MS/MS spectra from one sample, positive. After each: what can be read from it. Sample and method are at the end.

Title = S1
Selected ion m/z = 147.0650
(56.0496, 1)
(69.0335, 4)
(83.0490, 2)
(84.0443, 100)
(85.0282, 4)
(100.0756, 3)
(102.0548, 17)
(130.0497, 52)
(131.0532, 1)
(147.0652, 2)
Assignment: Best ion formula, uncertain: C6H11O4+. Possibly formed in the source. Some main peaks are unassigned, so the spectrum may be mixed. Elutes at 88 s.

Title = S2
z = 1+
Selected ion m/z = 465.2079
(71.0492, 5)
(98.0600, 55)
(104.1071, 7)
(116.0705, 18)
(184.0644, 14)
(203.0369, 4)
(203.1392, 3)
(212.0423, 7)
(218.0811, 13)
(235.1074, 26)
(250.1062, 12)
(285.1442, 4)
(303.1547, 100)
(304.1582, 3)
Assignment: Tentatively COC1=C(NC(CCC(N)=O)COC2OC(CO)C(O)C(O)C2O)CC(O)(CO)CC1=O or a related isomer (C19H32N2O11, [M+H]+). Estimated probability 0.51. Elutes at 89 s.
Chance of each structure for C19H32N2O11 [M+H]+: 26% COC1=C(NC(CCC(N)=O)COC2OC(CO)C(O)C(O)C2O)CC(O)(CO)CC1=O; 13% COC1=C(NC(CCC(N)=O)COC2C(CO)OC(O)C(O)C2O)CC(O)(CO)CC1=O; 61% not listed
Peak formulas, by exact mass: 71.0492 C4H7O+; 98.0600 C5H8NO+; 104.1071 C5H14NO+; 116.0705 C5H10NO2+; 218.0811 C12H12NO3+; 235.1074 C12H15N2O3+; 250.1062 C13H16NO4+; 303.1547 C13H23N2O6+ (loss of C6H10O5)

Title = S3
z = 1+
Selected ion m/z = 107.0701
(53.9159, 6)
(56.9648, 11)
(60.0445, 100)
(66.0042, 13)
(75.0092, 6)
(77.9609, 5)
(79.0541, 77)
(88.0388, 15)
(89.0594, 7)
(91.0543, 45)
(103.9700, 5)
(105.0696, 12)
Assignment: C4H11O3+; most likely C4H10O3 as [M+H]+. No structure assigned. Some main peaks are unassigned, so the spectrum may be mixed. Elutes at 89 s.

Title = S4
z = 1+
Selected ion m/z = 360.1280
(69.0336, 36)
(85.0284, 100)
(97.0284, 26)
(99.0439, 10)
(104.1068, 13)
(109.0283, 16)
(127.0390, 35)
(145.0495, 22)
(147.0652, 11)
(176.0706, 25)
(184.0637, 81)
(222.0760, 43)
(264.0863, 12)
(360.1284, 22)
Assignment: Best ion formula, uncertain: C15H22NO9+. A better scan would help confirm this. Estimated probability 0.63. Elutes at 90 s.
Peak formulas, by exact mass: 69.0336 C4H5O+; 85.0284 C4H5O2+; 97.0284 C5H5O2+; 99.0439 C5H7O2+; 104.1068 C5H14NO+; 109.0283 C6H5O2+; 127.0390 C6H7O3+; 145.0495 C6H9O4+; 147.0652 C6H11O4+; 176.0706 C10H10NO2+ (loss of C5H12O7); 222.0760 C11H12NO4+ (loss of C4H10O5); 264.0863 C13H14NO5+ (loss of C2H8O4); 360.1284 C15H22NO9+ (precursor)

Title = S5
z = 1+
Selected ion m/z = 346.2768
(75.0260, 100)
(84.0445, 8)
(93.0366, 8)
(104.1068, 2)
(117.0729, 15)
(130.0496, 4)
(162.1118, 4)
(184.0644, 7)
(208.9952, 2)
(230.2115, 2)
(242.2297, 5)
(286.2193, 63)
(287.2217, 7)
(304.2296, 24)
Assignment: Losses from the precursor: C3H6 to 304.2296. Formula candidates: C19H40NO2S+ 0.60. Top candidate: [M+H]+ of C19H39NO2S. If C19H40NO2S+: peaks explained: 304.2296 C16H34NO2S+, 286.2193 C16H32NOS+, 117.0729 C6H13S+, 93.0366 C3H9OS+, 84.0445 C4H6NO+, 75.0260 C3H7S+. Elutes at 90 s.

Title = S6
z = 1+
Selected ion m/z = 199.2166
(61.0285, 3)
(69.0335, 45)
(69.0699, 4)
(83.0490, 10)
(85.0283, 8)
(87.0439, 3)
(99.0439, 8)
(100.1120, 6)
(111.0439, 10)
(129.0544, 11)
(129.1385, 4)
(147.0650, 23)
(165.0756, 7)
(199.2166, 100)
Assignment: Best ion formula, uncertain: C12H27N2+. Elutes at 91 s.

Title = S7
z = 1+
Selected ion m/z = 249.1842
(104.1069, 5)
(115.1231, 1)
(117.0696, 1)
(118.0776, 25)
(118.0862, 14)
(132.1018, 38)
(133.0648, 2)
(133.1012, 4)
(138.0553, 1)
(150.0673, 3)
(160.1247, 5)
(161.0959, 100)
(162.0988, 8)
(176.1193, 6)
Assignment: C16H25O2+; most likely C16H24O2 as [M+H]+. No structure assigned. Estimated probability 0.74. Elutes at 91 s.
Peak formulas, by exact mass: 118.0776 C9H10+•; 133.1012 C10H13+ (loss of C6H12O2); 161.0959 C11H13O+ (loss of C5H12O)

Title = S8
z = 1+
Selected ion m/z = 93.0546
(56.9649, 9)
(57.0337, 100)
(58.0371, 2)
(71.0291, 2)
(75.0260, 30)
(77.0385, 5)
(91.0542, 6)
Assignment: Tentatively Glycerol, OCC(O)CO (C3H8O3, [M+H]+). A better scan would help confirm this. Estimated probability 0.63. Elutes at 94 s.
Chance of each structure for C3H8O3 [M+H]+: 63% Glycerol, OCC(O)CO; 7% propane-1,1,2-triol, CC(O)C(O)O; 3% propane-1,2,2-triol, CC(O)(O)CO; 27% not listed
Peak formulas, by exact mass: 57.0337 C3H5O+ (loss of 2 H2O)

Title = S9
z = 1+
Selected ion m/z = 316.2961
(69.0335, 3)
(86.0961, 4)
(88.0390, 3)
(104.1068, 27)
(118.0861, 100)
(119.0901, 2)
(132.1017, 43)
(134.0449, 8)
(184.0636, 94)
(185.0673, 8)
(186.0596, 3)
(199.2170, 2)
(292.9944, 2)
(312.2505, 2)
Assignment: Fragments with one fitting formula: 132.1017 C6H14NO2+, 118.0861 C5H12NO2+, 104.1068 C5H14NO+. Commonly read as 104.1068 (choline), though other structures fit. Elutes at 94 s.

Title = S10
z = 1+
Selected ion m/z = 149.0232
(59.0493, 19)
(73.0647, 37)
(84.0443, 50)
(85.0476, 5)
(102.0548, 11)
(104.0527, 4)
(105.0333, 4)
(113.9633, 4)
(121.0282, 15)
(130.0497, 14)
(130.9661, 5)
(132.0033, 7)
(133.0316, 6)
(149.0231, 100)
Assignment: Best ion formula, uncertain: C8H5O3+. Some main peaks are unassigned, so the spectrum may be mixed. Elutes at 96 s.

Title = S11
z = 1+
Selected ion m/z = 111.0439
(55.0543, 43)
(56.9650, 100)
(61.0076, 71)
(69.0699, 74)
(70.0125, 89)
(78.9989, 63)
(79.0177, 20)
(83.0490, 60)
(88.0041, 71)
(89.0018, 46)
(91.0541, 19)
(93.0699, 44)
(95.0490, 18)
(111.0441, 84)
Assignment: C6H7O2+; most likely C6H6O2 as [M+H]+. No structure assigned. Elutes at 97 s.

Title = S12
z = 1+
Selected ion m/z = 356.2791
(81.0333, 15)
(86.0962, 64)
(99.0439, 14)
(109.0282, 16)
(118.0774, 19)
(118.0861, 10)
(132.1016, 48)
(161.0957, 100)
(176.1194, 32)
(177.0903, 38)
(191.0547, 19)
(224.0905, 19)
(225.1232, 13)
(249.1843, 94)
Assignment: Best ion formula, uncertain: C20H38NO4+. A better scan would help confirm this. Estimated probability 0.76. Elutes at 97 s.
Peak formulas, by exact mass: 81.0333 C5H5O+; 99.0439 C5H7O2+; 109.0282 C6H5O2+; 118.0774 C9H10+•; 161.0957 C11H13O+ (loss of C9H25NO3); 176.1194 C12H16O+•; 177.0903 C11H13O2+ (loss of C9H25NO2)

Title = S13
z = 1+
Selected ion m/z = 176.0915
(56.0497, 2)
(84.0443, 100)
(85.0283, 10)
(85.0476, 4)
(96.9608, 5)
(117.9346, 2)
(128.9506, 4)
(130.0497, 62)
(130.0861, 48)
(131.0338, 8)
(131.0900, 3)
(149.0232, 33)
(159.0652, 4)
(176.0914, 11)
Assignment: Likely Poly(gamma-ethyl L-glutamate), CCOC(=O)CCC(N)C(=O)O (C7H13NO4, [M+H]+). Estimated probability 0.75. Elutes at 97 s.
Chance of each structure for C7H13NO4 [M+H]+: 75% Poly(gamma-ethyl L-glutamate), CCOC(=O)CCC(N)C(=O)O; 25% not listed
Peak formulas, by exact mass: 84.0443 C4H6NO+ (loss of C3H8O3); 85.0283 C4H5O2+ (loss of C3H9NO2); 130.0497 C5H8NO3+ (loss of C2H6O); 130.0861 C6H12NO2+ (loss of CH2O2); 131.0338 C5H7O4+ (loss of C2H7N); 159.0652 C7H11O4+ (loss of NH3); 176.0914 C7H14NO4+ (precursor)

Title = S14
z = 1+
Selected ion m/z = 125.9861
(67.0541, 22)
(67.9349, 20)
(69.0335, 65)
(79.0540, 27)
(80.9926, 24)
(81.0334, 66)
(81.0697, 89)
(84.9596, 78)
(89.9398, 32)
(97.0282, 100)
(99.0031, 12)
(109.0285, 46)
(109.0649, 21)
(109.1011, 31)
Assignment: No annotation. Elutes at 98 s.

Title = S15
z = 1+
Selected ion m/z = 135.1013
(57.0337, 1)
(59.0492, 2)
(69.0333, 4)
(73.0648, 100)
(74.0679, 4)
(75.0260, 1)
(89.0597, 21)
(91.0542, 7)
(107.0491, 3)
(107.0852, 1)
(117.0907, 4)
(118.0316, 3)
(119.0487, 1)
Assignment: Likely 2-(2-Ethoxyethoxy)ethanol, CCOCCOCCO (C6H14O3, [M+H]+). Estimated probability 0.80. Elutes at 98 s.
Chance of each structure for C6H14O3 [M+H]+: 80% 2-(2-Ethoxyethoxy)ethanol, CCOCCOCCO; 20% not listed
Peak formulas, by exact mass: 73.0648 C4H9O+ from *CCOCC; 89.0597 C4H9O2+ (loss of C2H6O)

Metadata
Listed for the study as a whole: Aspergillaceae sp., Meruliaceae sp.
MS platform: Q Exactive Plus
Preparation in this study: Swabs extracted in ethanol, dried and reconstituted in 5% acetonitrile/water with 0.1% formic acid; wood shavings (20 mg) extracted in 50/50 methanol/water overnight; reversed-phase LC-MS/MS on Q Exactive Plus.
Extract: ethanol swab extract
Method: reverse phase LC-MS/MS, Q Exactive Plus
Material: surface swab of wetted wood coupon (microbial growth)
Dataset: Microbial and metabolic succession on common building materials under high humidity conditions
Keywords: metabolomics, built environment, wood
